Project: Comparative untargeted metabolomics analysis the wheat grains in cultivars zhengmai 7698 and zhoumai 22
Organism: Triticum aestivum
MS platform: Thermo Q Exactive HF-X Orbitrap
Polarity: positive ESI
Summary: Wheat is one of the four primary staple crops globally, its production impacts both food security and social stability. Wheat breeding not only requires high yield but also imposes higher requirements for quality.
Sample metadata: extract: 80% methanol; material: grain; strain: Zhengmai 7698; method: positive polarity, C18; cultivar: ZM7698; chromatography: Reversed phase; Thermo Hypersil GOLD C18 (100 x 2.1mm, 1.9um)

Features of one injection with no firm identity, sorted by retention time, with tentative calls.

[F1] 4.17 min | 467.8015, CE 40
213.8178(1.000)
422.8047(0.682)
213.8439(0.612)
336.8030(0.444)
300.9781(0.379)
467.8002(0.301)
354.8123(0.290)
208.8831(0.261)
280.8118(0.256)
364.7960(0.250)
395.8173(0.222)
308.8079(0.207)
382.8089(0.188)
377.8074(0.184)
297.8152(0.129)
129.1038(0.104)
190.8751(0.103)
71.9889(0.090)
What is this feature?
Reads as inorganic or metal-containing ion.

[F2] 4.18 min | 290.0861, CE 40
174.0388(1.000) C5H5N5NaO+
216.8651(0.474)
290.0869(0.340) C10H13N5NaO4+ precursor
218.8688(0.217)
159.0284(0.213) C5H4N4NaO+
208.8851(0.173)
190.8731(0.095)
72.9378(0.077)
220.8844(0.076)
55.9350(0.076)
84.9601(0.062)
51.9407(0.058)
245.8372(0.054)
200.8583(0.051)
Best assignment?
Ion C10H13N5NaO4+, likely [M+Na]+ of C10H13N5O4; structure open.
Chance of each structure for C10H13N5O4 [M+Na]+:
  Nn1cnc2c(ncn2C2CC(O)C(CO)O2)c1=O, p=0.24
  2'-Deoxyguanosine, N=c1nc(O)c2ncn(C3CC(O)C(CO)O3)c2[nH]1, p=0.03
  something else, p=0.73

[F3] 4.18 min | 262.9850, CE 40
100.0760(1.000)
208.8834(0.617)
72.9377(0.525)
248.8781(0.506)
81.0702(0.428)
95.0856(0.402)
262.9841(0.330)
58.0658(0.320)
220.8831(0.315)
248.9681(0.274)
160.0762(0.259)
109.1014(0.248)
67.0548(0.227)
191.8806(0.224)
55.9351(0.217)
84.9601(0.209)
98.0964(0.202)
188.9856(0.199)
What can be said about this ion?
Low-mass fragments fit 58.0658 C3H8N+. No formula scored well. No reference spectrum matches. The spectrum may be mixed.

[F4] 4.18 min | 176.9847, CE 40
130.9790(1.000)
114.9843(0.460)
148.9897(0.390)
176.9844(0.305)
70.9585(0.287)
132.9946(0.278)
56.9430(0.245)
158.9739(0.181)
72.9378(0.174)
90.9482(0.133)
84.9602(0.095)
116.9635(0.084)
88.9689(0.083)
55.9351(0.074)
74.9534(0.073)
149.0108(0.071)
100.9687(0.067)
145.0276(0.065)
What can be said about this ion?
Reads as inorganic or metal-containing ion.

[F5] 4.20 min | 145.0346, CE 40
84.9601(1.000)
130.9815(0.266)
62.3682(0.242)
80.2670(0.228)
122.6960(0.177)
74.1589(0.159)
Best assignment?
Reads as inorganic or metal-containing ion. A better scan would help confirm this. The spectrum may be mixed.

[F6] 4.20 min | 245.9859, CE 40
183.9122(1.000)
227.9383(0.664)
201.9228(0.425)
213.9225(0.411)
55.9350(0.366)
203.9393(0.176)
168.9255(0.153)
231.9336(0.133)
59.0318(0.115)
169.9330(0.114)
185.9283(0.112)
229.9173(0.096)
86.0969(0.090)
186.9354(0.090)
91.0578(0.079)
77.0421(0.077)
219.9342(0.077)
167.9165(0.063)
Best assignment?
Reads as inorganic or metal-containing ion. The spectrum may be mixed.

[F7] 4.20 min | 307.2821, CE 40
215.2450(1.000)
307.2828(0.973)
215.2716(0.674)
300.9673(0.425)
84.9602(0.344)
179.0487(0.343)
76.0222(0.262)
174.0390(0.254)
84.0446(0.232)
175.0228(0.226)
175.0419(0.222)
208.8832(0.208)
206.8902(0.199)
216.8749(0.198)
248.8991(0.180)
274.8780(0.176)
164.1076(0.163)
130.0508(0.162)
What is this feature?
Ion formula probably C20H36NO+. The selected precursor is its M+1 isotope peak. The spectrum may be mixed.

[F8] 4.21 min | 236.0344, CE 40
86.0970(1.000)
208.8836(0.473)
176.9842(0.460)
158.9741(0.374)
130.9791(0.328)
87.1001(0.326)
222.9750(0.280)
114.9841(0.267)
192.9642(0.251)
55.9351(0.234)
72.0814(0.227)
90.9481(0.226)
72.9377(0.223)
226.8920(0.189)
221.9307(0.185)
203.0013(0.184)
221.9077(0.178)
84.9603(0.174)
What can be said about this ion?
Reads as inorganic or metal-containing ion. The spectrum may be mixed.

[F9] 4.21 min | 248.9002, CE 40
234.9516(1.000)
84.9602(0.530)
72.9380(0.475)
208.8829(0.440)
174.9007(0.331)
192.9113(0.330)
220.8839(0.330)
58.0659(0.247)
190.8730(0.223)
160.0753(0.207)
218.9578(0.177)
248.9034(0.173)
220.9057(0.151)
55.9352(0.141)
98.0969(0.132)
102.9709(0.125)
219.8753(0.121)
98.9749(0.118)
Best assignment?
Reads as inorganic or metal-containing ion. The spectrum may be mixed.

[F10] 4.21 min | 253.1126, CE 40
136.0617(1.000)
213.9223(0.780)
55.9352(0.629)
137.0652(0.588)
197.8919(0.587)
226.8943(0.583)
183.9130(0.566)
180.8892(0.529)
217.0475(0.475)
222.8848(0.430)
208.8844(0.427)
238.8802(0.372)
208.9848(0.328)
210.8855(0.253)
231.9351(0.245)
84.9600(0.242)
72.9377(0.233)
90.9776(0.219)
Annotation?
Ion formula probably C10H14N5O3+. The selected precursor is its M+1 isotope peak. The spectrum may be mixed.

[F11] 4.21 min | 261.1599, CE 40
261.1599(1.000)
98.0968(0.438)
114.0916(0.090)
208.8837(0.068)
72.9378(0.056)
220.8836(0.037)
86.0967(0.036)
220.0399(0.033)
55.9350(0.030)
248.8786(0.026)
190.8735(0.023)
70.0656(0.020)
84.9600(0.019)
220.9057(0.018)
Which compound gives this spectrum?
Low-mass fragments fit 114.0916 C6H12NO+, 98.0968 C6H12N+, 86.0967 C5H12N+. Candidate ion formulas, none certain: C15H21N2O2+ (41% of fragment height). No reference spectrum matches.

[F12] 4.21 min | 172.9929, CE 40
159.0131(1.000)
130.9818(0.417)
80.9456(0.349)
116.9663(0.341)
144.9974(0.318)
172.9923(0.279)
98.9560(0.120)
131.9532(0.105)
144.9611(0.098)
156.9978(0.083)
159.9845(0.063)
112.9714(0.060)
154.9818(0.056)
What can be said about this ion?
Reads as inorganic or metal-containing ion. The spectrum may be mixed.

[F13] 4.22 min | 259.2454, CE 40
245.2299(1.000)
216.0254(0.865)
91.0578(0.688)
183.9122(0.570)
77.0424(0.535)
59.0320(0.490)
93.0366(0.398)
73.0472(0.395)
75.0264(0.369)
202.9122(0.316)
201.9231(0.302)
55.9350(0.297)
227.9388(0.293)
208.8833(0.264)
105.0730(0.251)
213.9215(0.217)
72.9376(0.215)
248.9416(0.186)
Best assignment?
No formula scored well. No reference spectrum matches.

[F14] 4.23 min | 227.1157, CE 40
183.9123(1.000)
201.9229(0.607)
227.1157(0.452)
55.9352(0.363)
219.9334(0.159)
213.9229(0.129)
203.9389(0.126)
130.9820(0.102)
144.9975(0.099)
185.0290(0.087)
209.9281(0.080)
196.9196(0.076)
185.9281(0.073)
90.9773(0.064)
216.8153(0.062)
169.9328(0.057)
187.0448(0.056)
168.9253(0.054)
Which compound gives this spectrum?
The ion is C12H16N2NaO+. Another ion of the same compound would help confirm this. Some main peaks are unassigned, so the spectrum may be mixed.

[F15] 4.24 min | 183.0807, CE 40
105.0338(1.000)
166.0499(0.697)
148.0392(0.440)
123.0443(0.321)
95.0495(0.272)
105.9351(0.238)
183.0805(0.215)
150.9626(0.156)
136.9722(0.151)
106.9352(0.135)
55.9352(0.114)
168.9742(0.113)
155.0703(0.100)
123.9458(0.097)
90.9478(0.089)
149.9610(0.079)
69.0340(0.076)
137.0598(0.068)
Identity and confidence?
Ion formula probably C13H11O+. The call may need more than this one scan. Some main peaks are unassigned, so the spectrum may be mixed. The spectrum may be mixed.

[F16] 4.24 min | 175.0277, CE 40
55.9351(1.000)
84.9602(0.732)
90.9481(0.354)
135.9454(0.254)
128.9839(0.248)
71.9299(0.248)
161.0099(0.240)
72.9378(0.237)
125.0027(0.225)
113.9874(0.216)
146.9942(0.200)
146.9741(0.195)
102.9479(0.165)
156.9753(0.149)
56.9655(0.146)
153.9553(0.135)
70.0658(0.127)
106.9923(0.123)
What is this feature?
Reads as inorganic or metal-containing ion. The spectrum may be mixed.

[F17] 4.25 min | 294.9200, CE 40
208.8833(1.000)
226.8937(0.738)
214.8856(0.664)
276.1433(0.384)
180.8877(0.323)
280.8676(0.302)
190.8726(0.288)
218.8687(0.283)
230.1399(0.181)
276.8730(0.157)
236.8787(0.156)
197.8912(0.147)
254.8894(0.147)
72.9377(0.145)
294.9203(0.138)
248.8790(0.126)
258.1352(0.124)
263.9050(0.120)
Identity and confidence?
Reads as inorganic or metal-containing ion. The spectrum may be mixed.

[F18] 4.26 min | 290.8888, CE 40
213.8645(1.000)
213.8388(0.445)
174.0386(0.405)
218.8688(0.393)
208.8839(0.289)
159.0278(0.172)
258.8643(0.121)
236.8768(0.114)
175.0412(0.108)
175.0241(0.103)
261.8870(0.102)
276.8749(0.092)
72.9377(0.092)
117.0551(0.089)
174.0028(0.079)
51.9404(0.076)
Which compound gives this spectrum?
Reads as inorganic or metal-containing ion. The spectrum may be mixed.

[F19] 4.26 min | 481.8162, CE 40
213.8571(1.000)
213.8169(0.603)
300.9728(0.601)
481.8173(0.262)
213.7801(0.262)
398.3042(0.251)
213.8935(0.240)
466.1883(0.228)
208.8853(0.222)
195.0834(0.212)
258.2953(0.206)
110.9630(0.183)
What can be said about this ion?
Reads as inorganic or metal-containing ion.

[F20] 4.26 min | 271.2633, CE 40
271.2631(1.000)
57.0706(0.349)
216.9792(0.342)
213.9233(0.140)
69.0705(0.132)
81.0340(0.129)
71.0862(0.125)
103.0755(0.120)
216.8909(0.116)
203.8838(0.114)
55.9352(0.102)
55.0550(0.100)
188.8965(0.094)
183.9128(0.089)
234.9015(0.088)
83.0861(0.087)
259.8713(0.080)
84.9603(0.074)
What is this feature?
The ion is C17H35O2+.

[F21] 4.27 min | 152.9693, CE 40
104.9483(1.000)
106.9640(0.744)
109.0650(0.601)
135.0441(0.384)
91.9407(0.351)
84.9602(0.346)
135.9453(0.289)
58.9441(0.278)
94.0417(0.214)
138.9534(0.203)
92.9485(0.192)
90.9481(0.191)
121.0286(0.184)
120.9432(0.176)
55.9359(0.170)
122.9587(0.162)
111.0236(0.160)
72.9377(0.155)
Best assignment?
Reads as inorganic or metal-containing ion. The spectrum may be mixed.

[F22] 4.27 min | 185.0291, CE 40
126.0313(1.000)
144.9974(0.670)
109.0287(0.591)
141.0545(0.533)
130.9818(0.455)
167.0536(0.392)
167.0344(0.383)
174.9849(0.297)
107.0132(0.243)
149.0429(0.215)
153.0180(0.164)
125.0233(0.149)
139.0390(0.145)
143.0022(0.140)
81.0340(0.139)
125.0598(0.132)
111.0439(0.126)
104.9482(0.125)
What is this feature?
Low-mass fragments fit 81.0340 C5H5O+. No formula scored well. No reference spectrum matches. The spectrum may be mixed.

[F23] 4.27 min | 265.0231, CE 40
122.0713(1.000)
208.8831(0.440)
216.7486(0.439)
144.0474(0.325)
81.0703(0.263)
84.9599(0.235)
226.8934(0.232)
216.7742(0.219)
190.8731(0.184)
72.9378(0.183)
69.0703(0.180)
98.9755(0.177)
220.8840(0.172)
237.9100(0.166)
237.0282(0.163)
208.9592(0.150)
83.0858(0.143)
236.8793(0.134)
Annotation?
No formula scored well. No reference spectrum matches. The spectrum may be mixed.

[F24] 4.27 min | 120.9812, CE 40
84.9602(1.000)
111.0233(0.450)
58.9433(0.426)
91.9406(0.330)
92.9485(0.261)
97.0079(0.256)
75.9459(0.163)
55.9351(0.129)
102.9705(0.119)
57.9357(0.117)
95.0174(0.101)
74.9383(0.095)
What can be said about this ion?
Reads as inorganic or metal-containing ion. The spectrum may be mixed.

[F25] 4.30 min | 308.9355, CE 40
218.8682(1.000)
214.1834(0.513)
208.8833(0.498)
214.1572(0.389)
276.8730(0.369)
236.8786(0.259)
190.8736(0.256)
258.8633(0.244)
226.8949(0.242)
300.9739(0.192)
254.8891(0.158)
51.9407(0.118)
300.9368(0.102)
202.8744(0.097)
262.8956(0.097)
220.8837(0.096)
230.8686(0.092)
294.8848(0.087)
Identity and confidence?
Reads as inorganic or metal-containing ion. The spectrum may be mixed.
